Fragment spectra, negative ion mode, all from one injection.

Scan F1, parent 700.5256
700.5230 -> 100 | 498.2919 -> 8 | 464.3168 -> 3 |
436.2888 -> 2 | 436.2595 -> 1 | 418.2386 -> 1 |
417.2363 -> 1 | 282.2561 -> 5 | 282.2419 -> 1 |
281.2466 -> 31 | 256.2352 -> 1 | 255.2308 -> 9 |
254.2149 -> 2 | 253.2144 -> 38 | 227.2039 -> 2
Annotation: The ion is C39H75NO7P-. Class: Glycerophospholipids. A better scan would help confirm this. Estimated probability 0.98. RT 144 s.

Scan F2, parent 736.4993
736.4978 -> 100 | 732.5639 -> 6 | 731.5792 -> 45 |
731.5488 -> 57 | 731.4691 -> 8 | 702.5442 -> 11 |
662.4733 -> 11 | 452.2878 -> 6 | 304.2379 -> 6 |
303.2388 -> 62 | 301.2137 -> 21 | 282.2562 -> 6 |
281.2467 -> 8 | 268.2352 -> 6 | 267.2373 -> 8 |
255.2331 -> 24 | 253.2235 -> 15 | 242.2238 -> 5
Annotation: The ion is C41H71NO8P-. A better scan would help confirm this. RT 145 s.

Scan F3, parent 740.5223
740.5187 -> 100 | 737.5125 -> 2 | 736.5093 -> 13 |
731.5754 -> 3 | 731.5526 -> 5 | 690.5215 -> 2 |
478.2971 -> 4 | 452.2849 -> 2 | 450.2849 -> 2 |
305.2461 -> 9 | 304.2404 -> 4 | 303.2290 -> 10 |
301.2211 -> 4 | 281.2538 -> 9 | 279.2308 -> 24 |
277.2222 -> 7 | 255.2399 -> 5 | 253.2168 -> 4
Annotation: Peaks explained: 305.2461 C20H33O2-, 279.2308 C18H31O2-. C41H75NO8P-; most likely C41H76NO8P as [M-H]-. No structure assigned. RT 145 s.

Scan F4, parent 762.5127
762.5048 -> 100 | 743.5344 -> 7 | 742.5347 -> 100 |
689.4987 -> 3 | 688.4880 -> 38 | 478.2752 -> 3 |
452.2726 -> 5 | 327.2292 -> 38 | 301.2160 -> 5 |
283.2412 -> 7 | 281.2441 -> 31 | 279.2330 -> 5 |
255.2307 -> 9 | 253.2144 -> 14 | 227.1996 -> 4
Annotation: Best ion formula, uncertain: C41H74NNaO8P-. This ion alone may not settle the call. RT 147 s.

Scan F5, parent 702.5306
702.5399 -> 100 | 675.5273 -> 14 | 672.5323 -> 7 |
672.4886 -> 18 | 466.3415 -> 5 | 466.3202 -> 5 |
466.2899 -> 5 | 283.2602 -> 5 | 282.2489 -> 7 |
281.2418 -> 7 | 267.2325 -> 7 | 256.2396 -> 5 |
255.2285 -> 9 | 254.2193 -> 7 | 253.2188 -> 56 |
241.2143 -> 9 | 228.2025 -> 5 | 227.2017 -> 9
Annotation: Best ion formula, uncertain: C39H75NO7P-. What was isolated is the M+2 isotope of that ion. Estimated probability 0.53. RT 147 s.

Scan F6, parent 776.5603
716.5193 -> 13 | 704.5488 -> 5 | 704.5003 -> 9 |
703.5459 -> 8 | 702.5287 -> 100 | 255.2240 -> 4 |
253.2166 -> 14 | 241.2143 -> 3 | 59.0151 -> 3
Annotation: Best ion formula, uncertain: C45H79NO7P-. A better scan would help confirm this. RT 147 s.

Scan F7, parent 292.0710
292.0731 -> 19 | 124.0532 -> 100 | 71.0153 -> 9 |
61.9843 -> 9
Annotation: Best ion formula, uncertain: C10H15ClN3O5-. This ion alone may not settle the call. Estimated probability 0.76. RT 148 s.

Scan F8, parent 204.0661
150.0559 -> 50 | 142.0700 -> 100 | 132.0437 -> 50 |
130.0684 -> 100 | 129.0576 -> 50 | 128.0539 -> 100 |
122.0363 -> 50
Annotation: The ion is C11H10NO3-. Some main peaks are unassigned, so the spectrum may be mixed. RT 148 s.

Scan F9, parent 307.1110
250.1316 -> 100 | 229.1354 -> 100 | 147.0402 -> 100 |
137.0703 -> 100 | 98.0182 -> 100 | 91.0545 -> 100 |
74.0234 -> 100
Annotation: Tentatively benzylpenilloic acid, CC1(C)SC(CNC(=O)Cc2ccccc2)NC1C(=O)O (C15H20N2O3S, [M-H]-). A better scan would help confirm this. Estimated probability 0.55. RT 149 s.
Candidates for C15H20N2O3S [M-H]-, with the chance of each: benzylpenilloic acid, CC1(C)SC(CNC(=O)Cc2ccccc2)NC1C(=O)O (0.55); something else (0.45)

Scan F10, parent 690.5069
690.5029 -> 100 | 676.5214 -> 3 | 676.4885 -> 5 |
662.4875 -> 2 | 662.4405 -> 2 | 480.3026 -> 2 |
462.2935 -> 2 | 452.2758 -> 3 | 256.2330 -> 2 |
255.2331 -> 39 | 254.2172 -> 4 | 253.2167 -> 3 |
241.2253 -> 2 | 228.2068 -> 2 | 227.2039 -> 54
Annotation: The ion is C37H73NO8P-. RT 149 s.

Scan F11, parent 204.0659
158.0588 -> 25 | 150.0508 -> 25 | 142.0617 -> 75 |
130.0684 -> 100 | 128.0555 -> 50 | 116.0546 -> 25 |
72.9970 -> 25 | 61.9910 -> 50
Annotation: The ion is C11H10NO3-. Some main peaks are unassigned, so the spectrum may be mixed. RT 150 s.

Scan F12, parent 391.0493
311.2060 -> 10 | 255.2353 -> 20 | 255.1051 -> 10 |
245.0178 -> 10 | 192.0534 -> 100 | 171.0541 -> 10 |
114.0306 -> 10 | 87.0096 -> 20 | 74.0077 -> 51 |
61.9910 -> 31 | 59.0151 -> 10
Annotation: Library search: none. Formula: undetermined. Fragments with one fitting formula: 87.0096 C3H3O3-, 59.0151 C2H3O2-. RT 150 s.

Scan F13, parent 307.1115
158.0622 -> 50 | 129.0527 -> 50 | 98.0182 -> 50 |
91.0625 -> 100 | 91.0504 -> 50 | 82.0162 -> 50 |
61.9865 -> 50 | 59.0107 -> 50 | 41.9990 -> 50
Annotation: Best ion formula, uncertain: C15H19N2O3S-. A better scan would help confirm this. Estimated probability 0.88. RT 151 s.

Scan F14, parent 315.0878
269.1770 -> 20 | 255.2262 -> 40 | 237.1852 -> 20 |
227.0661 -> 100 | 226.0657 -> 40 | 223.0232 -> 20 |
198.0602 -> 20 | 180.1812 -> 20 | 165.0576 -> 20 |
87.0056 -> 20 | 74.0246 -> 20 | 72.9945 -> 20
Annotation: Best ion formula, uncertain: C17H15O6-. A better scan would help confirm this. Some main peaks are unassigned, so the spectrum may be mixed. RT 151 s.

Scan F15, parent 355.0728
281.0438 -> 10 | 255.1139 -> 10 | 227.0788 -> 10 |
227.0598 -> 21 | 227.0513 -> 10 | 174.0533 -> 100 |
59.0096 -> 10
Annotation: Likely Penicillin G, CC1(C)SC2C(NC(=O)Cc3ccccc3)C(=O)N2C1C(=O)O or a close isomer (C16H18N2O4S, [M+Na-2H]-). This ion alone may not settle the call. Estimated probability 0.81. RT 151 s.

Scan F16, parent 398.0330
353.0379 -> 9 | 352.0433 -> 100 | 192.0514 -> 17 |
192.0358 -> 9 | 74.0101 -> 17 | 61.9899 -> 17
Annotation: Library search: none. Formula: undetermined. RT 151 s.

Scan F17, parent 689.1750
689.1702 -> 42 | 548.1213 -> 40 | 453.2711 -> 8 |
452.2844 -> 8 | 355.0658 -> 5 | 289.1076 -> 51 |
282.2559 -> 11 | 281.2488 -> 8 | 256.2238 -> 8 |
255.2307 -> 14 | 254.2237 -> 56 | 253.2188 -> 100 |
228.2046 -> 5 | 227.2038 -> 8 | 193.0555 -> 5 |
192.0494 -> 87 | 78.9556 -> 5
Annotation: The ion is C32H34N4NaO8S2-. This ion alone may not settle the call. The spectrum may be mixed. RT 151 s.

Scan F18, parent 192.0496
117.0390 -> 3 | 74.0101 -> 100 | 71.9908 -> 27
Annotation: The ion is C10H10NOS-. A better scan would help confirm this. Some main peaks are unassigned, so the spectrum may be mixed. RT 154 s.

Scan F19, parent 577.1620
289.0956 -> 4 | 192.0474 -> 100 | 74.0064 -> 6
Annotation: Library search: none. Candidate ion formulas, none certain: C34H26FN2O4S- 0.33. RT 154 s.

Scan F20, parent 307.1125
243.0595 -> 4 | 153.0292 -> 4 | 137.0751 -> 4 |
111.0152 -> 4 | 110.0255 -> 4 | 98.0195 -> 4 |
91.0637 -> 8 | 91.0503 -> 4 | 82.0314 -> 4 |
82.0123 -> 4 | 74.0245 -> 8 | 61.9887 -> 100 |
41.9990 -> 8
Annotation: Best ion formula, uncertain: C15H19N2O3S-. A better scan would help confirm this. Estimated probability 0.89. RT 155 s.

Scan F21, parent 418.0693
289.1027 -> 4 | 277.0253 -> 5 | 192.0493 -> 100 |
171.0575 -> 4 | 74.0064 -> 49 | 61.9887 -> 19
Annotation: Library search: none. Candidate ion formulas, none certain: C16H15F3N3O5S- 0.36. RT 156 s.

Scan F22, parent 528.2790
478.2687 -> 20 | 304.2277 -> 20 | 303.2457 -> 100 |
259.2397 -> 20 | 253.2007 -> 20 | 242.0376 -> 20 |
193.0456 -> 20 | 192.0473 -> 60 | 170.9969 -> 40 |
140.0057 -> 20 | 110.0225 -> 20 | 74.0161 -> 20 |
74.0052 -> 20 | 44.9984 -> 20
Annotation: Best ion formula, uncertain: C26H43NO8P-. A better scan would help confirm this. The spectrum may be mixed. RT 156 s.

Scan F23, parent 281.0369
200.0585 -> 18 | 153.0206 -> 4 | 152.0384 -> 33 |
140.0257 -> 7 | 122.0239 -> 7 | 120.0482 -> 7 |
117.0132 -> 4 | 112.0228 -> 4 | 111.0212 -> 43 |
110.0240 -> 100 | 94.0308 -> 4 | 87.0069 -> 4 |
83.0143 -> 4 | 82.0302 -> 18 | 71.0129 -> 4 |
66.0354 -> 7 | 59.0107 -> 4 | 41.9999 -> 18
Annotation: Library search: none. Candidate ion formulas, none certain: C8H14N2O5PS- 0.29. Fragments with one fitting formula: 82.0302 C4H4NO-, 66.0354 C4H4N-. RT 156 s.

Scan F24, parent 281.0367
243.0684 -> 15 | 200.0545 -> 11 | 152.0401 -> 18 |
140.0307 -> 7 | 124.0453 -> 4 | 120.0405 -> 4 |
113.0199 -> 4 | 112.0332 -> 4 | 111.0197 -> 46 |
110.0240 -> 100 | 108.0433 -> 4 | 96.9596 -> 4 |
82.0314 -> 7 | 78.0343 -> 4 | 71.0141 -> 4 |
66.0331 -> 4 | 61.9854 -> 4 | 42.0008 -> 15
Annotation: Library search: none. Candidate ion formulas, none certain: C8H14N2O5PS- 0.11. RT 157 s.

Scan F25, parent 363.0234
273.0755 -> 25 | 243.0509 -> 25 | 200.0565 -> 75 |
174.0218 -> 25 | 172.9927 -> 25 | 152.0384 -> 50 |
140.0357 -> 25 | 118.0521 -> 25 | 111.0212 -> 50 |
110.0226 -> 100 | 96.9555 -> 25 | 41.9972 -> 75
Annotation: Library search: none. Candidate ion formulas, none certain: C14H11N4O4S2- 0.30. RT 158 s.

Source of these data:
Organism or sample type: Homo sapiens
Instrument: ABI Sciex 6600 TripleTOF
Sample: material: Cultured cells; strain: PLC/PRF/5 (PLC) hepatocellular carcinoma cell line; genotype: circLARP2 knockout; chromatography: HILIC; ACQUITY UPLC BEH Amide (100 x 2.1mm,1.7um)
Data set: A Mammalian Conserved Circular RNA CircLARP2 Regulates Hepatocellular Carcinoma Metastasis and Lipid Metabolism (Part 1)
